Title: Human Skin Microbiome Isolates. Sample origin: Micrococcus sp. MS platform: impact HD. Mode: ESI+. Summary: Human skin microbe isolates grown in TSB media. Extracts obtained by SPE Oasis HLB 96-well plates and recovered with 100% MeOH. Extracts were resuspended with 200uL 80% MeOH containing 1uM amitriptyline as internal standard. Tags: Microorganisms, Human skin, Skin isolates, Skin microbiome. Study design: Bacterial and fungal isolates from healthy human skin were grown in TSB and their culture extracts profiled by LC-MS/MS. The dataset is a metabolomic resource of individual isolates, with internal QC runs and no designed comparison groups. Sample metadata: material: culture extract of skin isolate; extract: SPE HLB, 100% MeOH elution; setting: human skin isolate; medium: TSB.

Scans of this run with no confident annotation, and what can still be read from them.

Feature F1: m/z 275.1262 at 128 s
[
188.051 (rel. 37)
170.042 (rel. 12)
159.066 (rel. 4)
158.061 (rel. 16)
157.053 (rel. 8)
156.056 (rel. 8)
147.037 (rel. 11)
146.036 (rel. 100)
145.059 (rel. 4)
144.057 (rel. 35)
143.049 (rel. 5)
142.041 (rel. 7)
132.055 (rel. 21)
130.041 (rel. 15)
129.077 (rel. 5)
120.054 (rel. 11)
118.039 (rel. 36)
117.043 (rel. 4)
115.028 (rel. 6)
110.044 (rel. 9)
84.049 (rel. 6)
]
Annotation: Small ions: 156.056 C9H6N3+, 132.055 C7H6N3+.

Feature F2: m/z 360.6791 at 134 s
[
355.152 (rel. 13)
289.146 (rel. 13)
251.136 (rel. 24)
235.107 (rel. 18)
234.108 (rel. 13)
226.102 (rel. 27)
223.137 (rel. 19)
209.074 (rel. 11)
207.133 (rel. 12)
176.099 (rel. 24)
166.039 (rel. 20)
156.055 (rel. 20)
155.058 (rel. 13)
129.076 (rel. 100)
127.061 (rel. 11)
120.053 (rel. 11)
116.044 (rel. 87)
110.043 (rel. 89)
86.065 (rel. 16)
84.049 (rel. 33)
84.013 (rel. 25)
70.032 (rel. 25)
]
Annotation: Small ions: 156.055 C9H6N3+.

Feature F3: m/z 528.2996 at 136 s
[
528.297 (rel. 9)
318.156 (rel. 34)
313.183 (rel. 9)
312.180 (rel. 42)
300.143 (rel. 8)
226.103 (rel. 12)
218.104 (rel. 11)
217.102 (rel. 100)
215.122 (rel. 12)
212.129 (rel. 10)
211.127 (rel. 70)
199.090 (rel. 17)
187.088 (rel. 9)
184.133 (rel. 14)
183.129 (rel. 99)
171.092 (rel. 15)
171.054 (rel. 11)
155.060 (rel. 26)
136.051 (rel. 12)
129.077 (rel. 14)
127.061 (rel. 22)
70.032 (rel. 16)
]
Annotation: Small ions: 171.092 C11H11N2+.

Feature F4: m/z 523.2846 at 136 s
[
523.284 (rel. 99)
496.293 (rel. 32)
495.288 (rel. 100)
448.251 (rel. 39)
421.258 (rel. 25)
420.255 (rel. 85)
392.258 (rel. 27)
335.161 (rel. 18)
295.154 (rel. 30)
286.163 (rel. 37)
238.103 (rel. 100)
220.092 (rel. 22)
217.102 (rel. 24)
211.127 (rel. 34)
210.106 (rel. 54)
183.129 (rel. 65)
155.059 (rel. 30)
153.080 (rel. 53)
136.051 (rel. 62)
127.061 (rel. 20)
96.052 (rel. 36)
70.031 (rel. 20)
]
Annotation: Losses from the precursor: CO to 495.288, C2H5NO2 to 448.251.

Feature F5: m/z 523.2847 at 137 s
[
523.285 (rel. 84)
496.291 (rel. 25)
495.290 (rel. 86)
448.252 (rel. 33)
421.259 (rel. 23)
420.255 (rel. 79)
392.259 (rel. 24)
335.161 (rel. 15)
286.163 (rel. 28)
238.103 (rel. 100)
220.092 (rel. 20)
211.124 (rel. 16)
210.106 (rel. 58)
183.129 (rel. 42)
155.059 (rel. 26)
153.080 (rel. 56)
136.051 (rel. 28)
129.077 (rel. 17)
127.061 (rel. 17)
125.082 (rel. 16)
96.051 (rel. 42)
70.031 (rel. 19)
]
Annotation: Losses from the precursor: CO to 495.290, C2H5NO2 to 448.252. Small ions: 125.082 C5H9N4+.

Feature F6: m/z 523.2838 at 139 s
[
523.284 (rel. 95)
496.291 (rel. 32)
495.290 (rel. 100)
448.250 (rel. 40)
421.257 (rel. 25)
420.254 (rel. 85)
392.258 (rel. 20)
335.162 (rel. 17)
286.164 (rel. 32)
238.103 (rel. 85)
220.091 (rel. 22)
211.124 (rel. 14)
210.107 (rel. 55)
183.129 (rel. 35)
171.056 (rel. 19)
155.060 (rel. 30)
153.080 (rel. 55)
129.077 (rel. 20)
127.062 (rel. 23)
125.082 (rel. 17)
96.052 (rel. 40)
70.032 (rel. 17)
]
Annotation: Losses from the precursor: C2H5NO2 to 448.250. Small ions: 125.082 C5H9N4+.

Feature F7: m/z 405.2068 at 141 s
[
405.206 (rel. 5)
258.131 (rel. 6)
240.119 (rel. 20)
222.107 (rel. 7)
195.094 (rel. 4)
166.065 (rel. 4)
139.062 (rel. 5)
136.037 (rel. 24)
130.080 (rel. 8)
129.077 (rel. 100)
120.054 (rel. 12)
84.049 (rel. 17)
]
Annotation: Probably not a sample metabolite as such: magnesium adduct ion, MgC14H34N2O8Na+.

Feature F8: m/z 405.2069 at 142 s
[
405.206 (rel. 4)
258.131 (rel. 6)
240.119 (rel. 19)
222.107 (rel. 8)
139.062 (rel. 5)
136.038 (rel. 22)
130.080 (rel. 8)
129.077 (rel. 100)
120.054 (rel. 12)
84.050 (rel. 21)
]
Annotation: Probably not a sample metabolite as such: magnesium adduct ion, MgC14H34N2O8Na+.
